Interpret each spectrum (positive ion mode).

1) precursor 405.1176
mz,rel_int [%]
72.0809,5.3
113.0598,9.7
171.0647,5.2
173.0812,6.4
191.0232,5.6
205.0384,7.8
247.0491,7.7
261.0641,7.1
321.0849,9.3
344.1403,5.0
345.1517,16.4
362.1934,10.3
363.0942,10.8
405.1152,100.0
By mass alone: 113.0598 C6H9O2+, 72.0809 C4H10N+. Retention 3.3 min.

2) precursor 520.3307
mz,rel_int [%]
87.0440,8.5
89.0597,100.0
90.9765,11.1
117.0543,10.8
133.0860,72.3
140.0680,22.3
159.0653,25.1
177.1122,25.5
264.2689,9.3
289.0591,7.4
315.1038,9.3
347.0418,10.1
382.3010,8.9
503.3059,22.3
Likely undecaethylene glycol, OCCOCCOCCOCCOCCOCCOCCOCCOCCOCCOCCO (C22H46O12, [M+NH4]+). A better scan would help confirm this. (p = 0.82). Retention 3.4 min.
Assigned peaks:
m/z 87.0440 C4H7O2+
m/z 89.0597 C4H9O2+ (*CCOCCO)
m/z 117.0543 C5H9O3+
m/z 133.0860 C6H13O3+ (*CCOCCOCCO)
m/z 159.0653 C7H11O4+
m/z 177.1122 C8H17O4+ (*CCOCCOCCOCCO)
m/z 264.2689 C18H34N+
m/z 503.3059 C22H47O12+ loss of NH3
Chance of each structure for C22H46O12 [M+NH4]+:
82% undecaethylene glycol, OCCOCCOCCOCCOCCOCCOCCOCCOCCOCCOCCO
18% something else

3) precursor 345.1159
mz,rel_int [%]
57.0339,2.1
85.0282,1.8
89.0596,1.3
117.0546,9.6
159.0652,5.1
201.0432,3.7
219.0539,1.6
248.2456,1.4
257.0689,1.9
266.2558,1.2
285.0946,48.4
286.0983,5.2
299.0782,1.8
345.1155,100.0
Precursor loses C2H4O2 to 285.0946. By mass alone: 159.0652 C7H11O4+, 117.0546 C5H9O3+. Tentative formulas, best first: C19H21O4S+ 0.15. Retention 3.6 min.

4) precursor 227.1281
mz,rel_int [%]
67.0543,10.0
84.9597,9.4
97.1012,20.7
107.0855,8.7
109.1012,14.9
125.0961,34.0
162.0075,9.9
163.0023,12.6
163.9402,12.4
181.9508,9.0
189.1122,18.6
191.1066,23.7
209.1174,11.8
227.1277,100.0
Ion formula probably C12H19O4+. (p = 0.72). Retention 3.7 min.
Assigned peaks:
m/z 67.0543 C5H7+
m/z 97.1012 C7H13+
m/z 107.0855 C8H11+
m/z 109.1012 C8H13+
m/z 125.0961 C8H13O+
m/z 189.1122 C9H17O4+ loss of C3H2
m/z 191.1066 C12H15O2+ loss of 2 H2O
m/z 209.1174 C12H17O3+ loss of H2O
m/z 227.1277 C12H19O4+ (precursor)

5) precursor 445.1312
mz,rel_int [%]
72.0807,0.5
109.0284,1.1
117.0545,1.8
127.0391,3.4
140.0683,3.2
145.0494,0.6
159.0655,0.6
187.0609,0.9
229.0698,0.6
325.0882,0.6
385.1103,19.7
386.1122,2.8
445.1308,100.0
Ion formula probably C17H26NaO12+. (p = 0.82). Retention 3.7 min.
Assigned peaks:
m/z 109.0284 C6H5O2+
m/z 117.0545 C5H9O3+
m/z 127.0391 C6H7O3+
m/z 187.0609 C8H11O5+
m/z 385.1103 C15H22NaO10+ loss of C2H4O2
m/z 445.1308 C17H26NaO12+ (precursor)
Chance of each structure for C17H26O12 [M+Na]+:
22% CC(=O)OCC1OC(OC(CO)CO)C(OC(C)=O)C(OC(C)=O)C1OC(C)=O
11% CC(=O)OCC1OC(C(O)C(O)CO)C(OC(C)=O)C(OC(C)=O)C1OC(C)=O
67% something else

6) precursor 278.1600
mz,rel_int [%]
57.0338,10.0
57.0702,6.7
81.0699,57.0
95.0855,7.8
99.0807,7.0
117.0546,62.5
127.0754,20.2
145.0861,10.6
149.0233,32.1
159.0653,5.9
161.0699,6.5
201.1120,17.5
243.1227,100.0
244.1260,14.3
Precursor loses H2O + NH3 to 243.1227. Tentative formulas, best first: C12H24NO6+ 0.76. Assuming C12H24NO6+: fragment formulas: 243.1227 C12H19O5+, 201.1120 C10H17O4+, 159.0653 C7H11O4+, 149.0233 C8H5O3+, 145.0861 C7H13O3+, 127.0754 C7H11O2+, 117.0546 C5H9O3+, 99.0807 C6H11O+, 95.0855 C7H11+, 81.0699 C6H9+, 57.0702 C4H9+, 57.0338 C3H5O+. Retention 3.7 min.

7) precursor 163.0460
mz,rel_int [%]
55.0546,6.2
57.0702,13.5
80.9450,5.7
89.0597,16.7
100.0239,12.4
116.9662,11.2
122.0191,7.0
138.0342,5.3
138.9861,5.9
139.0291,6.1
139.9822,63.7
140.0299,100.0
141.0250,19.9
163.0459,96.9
By mass alone: 89.0597 C4H9O2+. Retention 3.7 min.

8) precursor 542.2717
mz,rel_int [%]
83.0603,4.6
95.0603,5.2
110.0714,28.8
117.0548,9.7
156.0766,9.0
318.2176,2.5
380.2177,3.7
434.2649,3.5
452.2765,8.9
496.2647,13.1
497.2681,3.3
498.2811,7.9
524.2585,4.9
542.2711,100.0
Ion formula probably C26H36N7O6+. (p = 0.80). Retention 3.7 min.
Assigned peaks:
m/z 83.0603 C4H7N2+
m/z 95.0603 C5H7N2+
m/z 110.0714 C5H8N3+
m/z 117.0548 C5H9O3+
m/z 156.0766 C6H10N3O2+
m/z 318.2176 C18H28N3O2+
m/z 380.2177 C19H30N3O5+
m/z 452.2765 C24H34N7O2+ loss of C2H2O4
m/z 496.2647 C25H34N7O4+ loss of CH2O2
m/z 498.2811 C25H36N7O4+ loss of CO2
m/z 542.2711 C26H36N7O6+ (precursor)

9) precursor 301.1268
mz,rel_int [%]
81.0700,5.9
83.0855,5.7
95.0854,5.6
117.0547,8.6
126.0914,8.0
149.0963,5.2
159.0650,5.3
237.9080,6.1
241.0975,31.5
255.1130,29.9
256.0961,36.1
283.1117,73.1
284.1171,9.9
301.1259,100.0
By mass alone: 149.0963 C10H13O+, 126.0914 C7H12NO+, 117.0547 C5H9O3+, 95.0854 C7H11+, 83.0855 C6H11+, 81.0700 C6H9+. Retention 3.8 min.

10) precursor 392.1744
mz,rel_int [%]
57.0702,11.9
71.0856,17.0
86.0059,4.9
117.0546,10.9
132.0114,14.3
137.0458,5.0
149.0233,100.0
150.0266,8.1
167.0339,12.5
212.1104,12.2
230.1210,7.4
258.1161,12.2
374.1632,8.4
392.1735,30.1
Precursor loses C6H12O6 to 212.1104. Tentative formulas, best first: C17H30NO7S+ 0.69. The first would be C17H29NO7S as [M+H]+. Assuming C17H30NO7S+: assigned ions: 374.1632 C17H28NO6S+, 258.1161 C12H20NO3S+, 230.1210 C11H20NO2S+, 212.1104 C11H18NOS+, 167.0339 C8H7O4+, 149.0233 C8H5O3+, 132.0114 C4H6NO2S+, 117.0546 C5H9O3+, 86.0059 C3H4NS+, 71.0856 C5H11+, 57.0702 C4H9+. Retention 3.8 min.

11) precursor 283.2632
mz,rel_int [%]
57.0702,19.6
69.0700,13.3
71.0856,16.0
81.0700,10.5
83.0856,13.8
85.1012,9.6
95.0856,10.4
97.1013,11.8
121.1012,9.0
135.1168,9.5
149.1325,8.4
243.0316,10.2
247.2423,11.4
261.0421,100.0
The ion is C18H35O2+. Retention 3.8 min.

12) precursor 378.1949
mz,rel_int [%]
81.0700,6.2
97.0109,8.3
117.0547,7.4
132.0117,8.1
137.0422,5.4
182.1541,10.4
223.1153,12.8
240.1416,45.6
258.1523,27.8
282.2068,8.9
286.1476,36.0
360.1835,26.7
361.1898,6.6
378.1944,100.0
Ion formula probably C17H32NO6S+. (p = 0.52). Retention 3.9 min.
Assigned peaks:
m/z 81.0700 C6H9+
m/z 97.0109 C5H5S+
m/z 117.0547 C5H9O3+
m/z 132.0117 C4H6NO2S+
m/z 137.0422 C8H9S+
m/z 182.1541 C11H20NO+
m/z 240.1416 C13H22NOS+
m/z 258.1523 C13H24NO2S+
m/z 282.2068 C16H28NO3+ loss of CH4O3S
m/z 286.1476 C14H24NO3S+ loss of C3H8O3
m/z 360.1835 C17H30NO5S+ loss of H2O
m/z 378.1944 C17H32NO6S+ (precursor)

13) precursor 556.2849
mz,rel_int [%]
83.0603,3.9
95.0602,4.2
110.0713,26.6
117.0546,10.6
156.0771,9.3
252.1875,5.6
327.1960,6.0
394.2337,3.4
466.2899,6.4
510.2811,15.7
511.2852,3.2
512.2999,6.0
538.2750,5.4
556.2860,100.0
Precursor loses H2O to 538.2750, CH2O2 to 510.2811, C6H10O5 to 394.2337. By mass alone: 156.0771 C6H10N3O2+, 117.0546 C5H9O3+, 110.0713 C5H8N3+, 95.0602 C5H7N2+, 83.0603 C4H7N2+. Tentative formulas, best first: C26H42N3O10+ 0.44. Retention 4.0 min.

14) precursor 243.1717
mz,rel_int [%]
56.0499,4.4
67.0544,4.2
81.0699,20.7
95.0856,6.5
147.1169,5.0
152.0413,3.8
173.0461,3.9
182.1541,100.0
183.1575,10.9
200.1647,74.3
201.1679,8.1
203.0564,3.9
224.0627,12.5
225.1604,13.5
Precursor loses H2O to 225.1604. By mass alone: 95.0856 C7H11+, 81.0699 C6H9+. Retention 4.0 min.

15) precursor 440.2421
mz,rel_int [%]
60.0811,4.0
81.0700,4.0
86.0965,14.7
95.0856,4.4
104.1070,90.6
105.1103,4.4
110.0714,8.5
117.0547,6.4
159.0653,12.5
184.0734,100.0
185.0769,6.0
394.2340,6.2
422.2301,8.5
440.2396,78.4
Tentatively the lipid PC 11:0 (C19H38NO8P, [M+H]+). (p = 0.91). Retention 4.1 min.
Assigned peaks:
m/z 60.0811 C3H10N+
m/z 86.0965 C5H12N+
m/z 95.0856 C7H11+
m/z 104.1070 C5H14NO+
m/z 117.0547 C5H9O3+
m/z 159.0653 C7H11O4+
m/z 184.0734 C5H15NO4P+
m/z 394.2340 C18H37NO6P+ loss of CH2O2
m/z 422.2301 C19H37NO7P+ loss of H2O
m/z 440.2396 C19H39NO8P+ (precursor)

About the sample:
Organism or sample type: Baboon
Instrument: Q Exactive
Study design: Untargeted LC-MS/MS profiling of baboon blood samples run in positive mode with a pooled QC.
Preparation in this study: Polar C18 column, positive polarity, Q Exactive Plus, data-dependent MS2.
Sample metadata: material: blood; method: Polar C18, positive polarity, Q Exactive Plus, ddMS2
Dataset: UTEP Baboon Blood Polar-C18 Positive-Polarity QExactivePlus ddMS2
